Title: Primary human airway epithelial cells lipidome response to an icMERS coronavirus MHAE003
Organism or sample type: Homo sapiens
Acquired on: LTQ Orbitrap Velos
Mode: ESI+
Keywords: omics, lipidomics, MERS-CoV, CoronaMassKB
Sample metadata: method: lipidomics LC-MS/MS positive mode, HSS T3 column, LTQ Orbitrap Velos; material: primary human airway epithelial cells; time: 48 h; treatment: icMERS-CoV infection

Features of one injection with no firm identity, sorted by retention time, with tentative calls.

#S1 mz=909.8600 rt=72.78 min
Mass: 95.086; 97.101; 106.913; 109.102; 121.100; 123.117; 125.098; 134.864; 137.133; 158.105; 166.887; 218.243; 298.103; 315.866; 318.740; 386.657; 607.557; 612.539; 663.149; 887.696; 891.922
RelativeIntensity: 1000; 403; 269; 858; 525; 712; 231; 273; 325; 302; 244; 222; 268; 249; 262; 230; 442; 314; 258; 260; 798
By mass alone: 137.133 C10H17+, 123.117 C9H15+, 109.102 C8H13+, 97.101 C7H13+, 95.086 C7H11+. Formula: undetermined. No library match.

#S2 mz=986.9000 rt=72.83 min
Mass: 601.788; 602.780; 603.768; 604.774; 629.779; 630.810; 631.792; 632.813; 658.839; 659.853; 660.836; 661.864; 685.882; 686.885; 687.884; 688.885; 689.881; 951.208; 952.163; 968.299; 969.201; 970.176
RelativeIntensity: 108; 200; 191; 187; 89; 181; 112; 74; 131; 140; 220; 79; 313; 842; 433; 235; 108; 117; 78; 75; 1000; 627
Ion formula probably C63H118NO6+. The selected precursor is its M+2 isotope peak.

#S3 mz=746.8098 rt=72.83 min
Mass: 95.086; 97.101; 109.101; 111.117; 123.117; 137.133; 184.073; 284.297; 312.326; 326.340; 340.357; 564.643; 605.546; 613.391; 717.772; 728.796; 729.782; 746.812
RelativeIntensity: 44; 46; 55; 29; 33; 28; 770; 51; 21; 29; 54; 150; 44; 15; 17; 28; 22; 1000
By mass alone: 109.101 C8H13+, 97.101 C7H13+, 95.086 C7H11+. Formula: undetermined. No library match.

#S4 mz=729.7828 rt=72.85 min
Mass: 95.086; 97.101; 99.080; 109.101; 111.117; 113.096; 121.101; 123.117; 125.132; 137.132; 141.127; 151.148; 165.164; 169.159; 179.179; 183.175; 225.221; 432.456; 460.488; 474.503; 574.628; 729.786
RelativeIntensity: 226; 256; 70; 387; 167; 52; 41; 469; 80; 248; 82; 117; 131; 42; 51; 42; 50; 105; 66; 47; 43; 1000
Ranked ion formulas (unconfirmed): C51H101O+ (score 0.63, explains 85%). Top candidate: [M+H]+ of C51H100O. If C51H101O+: assigned ions: 225.221 C15H29O+, 183.175 C12H23O+, 179.179 C13H23+, 169.159 C11H21O+, 165.164 C12H21+, 151.148 C11H19+, 141.127 C9H17O+, 137.132 C10H17+, 125.132 C9H17+, 123.117 C9H15+, 121.101 C9H13+, 113.096 C7H13O+, 111.117 C8H15+, 109.101 C8H13+, 99.080 C6H11O+, 97.101 C7H13+, 95.086 C7H11+. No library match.

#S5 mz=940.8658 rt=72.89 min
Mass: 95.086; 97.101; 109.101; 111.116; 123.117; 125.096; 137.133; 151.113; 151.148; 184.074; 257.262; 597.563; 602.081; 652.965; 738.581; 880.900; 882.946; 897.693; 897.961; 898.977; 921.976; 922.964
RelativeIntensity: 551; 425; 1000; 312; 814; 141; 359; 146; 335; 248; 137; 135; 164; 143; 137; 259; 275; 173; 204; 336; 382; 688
By mass alone: 151.148 C11H19+, 137.133 C10H17+, 123.117 C9H15+, 111.116 C8H15+, 109.101 C8H13+, 97.101 C7H13+, 95.086 C7H11+. Formula: undetermined. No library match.

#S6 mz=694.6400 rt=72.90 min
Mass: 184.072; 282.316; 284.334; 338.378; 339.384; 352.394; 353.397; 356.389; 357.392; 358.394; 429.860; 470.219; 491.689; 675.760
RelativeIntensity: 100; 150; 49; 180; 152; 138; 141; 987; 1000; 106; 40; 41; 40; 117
Ion formula probably C47H82NO2+. The selected precursor is its M+2 isotope peak.

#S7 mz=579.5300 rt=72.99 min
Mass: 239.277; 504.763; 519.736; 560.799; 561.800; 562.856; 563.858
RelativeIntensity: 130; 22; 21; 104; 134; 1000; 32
The ion is C37H71O4+. This scan alone may not settle the call.

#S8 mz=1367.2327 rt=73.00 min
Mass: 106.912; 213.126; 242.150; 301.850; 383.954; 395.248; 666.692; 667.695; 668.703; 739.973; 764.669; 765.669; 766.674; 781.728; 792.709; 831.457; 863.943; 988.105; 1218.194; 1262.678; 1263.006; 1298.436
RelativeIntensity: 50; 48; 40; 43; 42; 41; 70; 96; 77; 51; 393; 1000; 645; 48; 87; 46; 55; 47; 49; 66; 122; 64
Ion formula probably C94H160NO4+. This ion alone may not settle the call. Some main peaks are unassigned, so the spectrum may be mixed.
